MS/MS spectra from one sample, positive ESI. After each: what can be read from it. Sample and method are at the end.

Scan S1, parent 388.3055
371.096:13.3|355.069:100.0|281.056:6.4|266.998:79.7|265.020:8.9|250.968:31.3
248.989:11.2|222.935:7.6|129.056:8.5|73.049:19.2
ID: Likely siloxane background ion. Confidence 0.95. Elutes at 28.0 min.

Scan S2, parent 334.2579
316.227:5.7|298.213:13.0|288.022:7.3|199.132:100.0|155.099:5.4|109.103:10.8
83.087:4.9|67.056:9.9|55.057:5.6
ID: Tentative composition C17H36NO5+. This scan alone may not settle the call. Much of the strong signal is not assigned to this ion. Elutes at 28.5 min.

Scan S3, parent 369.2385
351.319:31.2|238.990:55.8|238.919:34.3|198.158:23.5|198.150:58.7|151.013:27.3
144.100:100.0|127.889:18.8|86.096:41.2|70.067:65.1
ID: Tentative composition C19H33N2O5+. This scan alone may not settle the call. Elutes at 28.0 min.

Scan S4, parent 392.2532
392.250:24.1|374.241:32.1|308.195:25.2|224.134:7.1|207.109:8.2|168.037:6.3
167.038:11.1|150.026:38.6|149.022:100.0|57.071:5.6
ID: Likely formula C21H33N3O4 ([M+H]+, ion C21H34N3O4+). This scan alone may not settle the call. Confidence 0.77. Elutes at 28.4 min.
Ranked candidates for C21H33N3O4 [M+H]+: 0.14 CC(C)(C)C(=O)Nc1cc(NC(=O)C(C)(C)C)c(O)c(NC(=O)C(C)(C)C)c1 (in silico) | 0.86 something else
Fragment ions: m/z 57.071 C4H9+ | m/z 392.250 C21H34N3O4+ (precursor)

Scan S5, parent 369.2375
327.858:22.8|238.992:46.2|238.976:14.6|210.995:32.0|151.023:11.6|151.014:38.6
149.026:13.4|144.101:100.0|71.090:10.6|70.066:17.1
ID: Tentative composition C19H33N2O5+. Confidence 0.71. Elutes at 28.0 min.
Fragment ions: m/z 70.066 C4H8N+ | m/z 144.101 C7H14NO2+

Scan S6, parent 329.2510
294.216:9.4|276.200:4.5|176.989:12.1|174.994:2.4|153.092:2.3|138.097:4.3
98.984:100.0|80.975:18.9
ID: The ion is C18H34NO4+. The selected precursor is its M+1 isotope peak. Elutes at 28.3 min.

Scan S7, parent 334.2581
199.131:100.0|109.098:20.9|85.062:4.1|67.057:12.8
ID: Tentative composition C17H36NO5+. This scan alone may not settle the call. Much of the strong signal is not assigned to this ion. Elutes at 28.4 min.

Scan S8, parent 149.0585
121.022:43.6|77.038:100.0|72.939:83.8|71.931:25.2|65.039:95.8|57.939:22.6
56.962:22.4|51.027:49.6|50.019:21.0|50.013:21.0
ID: The ion is C9H9O2+. This scan alone may not settle the call. Elutes at 28.1 min.

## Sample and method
Source given for the study: vinegar
MS platform: Agilent 5977B,  TripleTOF5600
Run details: material: commercial vinegar
Data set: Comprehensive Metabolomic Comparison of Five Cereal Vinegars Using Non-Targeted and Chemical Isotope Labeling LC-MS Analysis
Keywords: GC-MS, LC-MS
